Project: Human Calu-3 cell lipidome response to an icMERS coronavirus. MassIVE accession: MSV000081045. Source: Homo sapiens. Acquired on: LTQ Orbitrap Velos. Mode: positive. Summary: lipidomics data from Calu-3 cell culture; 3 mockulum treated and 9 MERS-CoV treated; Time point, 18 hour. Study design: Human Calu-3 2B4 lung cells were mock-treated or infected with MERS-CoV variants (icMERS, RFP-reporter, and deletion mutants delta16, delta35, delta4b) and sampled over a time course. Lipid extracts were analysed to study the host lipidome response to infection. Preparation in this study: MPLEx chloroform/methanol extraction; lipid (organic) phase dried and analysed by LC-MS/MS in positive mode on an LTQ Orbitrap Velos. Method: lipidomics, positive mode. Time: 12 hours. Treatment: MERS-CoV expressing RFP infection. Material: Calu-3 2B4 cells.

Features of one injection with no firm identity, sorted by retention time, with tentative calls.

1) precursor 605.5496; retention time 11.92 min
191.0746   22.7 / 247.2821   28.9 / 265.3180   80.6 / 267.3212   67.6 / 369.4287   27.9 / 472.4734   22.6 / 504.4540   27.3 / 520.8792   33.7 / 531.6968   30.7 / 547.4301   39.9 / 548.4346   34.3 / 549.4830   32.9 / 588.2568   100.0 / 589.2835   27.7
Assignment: Composition C39H73O4+; not identified further. A better scan would help confirm this. Much of the strong signal is not assigned to this ion.

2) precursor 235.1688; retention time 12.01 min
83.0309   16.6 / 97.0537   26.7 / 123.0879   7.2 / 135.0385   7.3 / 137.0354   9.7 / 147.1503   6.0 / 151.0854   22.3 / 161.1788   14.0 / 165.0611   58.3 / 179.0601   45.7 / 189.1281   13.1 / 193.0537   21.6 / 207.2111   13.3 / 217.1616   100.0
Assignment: Composition C15H23O2+; not identified further. A better scan would help confirm this. Much of the strong signal is not assigned to this ion.

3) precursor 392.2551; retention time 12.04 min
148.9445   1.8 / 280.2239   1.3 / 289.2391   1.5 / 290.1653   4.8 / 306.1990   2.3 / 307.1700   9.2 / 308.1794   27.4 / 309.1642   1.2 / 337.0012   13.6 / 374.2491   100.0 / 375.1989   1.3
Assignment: Composition C21H34N3O4+; not identified further. A better scan would help confirm this.

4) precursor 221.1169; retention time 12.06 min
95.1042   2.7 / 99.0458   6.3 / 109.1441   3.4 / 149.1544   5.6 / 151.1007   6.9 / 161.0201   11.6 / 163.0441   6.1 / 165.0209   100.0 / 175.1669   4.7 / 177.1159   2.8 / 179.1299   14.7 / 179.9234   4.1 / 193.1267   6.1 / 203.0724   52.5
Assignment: Composition C13H17O3+; not identified further. A better scan would help confirm this. Much of the strong signal is not assigned to this ion.

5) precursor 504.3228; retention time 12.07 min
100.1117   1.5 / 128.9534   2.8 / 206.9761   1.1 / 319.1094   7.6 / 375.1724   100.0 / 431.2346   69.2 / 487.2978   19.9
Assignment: Tentative composition C29H47NO4P+.
Peak assignments: 319.1094 = C17H20O4P+; 375.1724 = C21H28O4P+; 431.2346 = C25H36O4P+; 487.2978 = C29H44O4P+
Possible structures for C29H43O4P [M+NH4]+ (probability): CC(C)(C)c1cc2c(c(C(C)(C)C)c1)OP(=O)(O)Oc1c(cc(C(C)(C)C)cc1C(C)(C)C)C2 (47%); other (53%)

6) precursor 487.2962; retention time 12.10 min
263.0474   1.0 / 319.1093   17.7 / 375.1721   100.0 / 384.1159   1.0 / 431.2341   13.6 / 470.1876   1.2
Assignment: [M+H]+ of C29H43O4P; best candidate, uncertain: CC(C)(C)c1cc2c(c(C(C)(C)C)c1)OP(=O)(O)Oc1c(cc(C(C)(C)C)cc1C(C)(C)C)C2. Class: Organic phosphoric acids and derivatives.
Peak assignments: 319.1093 = C17H20O4P+; 375.1721 = C21H28O4P+; 431.2341 = C25H36O4P+
Possible structures for C29H43O4P [M+H]+ (probability): CC(C)(C)c1cc2c(c(C(C)(C)C)c1)OP(=O)(O)Oc1c(cc(C(C)(C)C)cc1C(C)(C)C)C2 (53%); CC(C)(C)c1ccc2c(C(C)(C)C)c1Cc1c(C(C)(C)C)ccc(c1C(C)(C)C)OP(=O)(O)O2 (4%); COP1(=O)Oc2c(cc(C(C)(C)C)cc2C(C)(C)C)-c2cc(C(C)(C)C)cc(C(C)(C)C)c2O1 (4%); CC(C)(C)c1cc2c(c(C(C)(C)C)c1)Cc1c(cc(C(C)(C)C)cc1C(C)(C)C)OP(=O)(O)O2 (4%); other (35%)

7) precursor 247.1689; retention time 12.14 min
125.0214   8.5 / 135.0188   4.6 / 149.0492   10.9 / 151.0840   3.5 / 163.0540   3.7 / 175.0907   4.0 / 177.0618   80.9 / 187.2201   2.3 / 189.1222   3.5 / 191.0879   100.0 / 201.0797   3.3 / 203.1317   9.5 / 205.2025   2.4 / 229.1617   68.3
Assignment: Composition C16H23O2+; not identified further. A better scan would help confirm this. Much of the strong signal is not assigned to this ion.

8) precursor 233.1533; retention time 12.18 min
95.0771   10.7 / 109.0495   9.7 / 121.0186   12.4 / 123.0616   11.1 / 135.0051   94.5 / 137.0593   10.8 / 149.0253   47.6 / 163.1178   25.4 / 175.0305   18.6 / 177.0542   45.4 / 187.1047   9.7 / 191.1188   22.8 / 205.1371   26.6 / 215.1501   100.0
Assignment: Tentative composition C15H21O2+. A better scan would help confirm this. Much of the strong signal is not assigned to this ion.
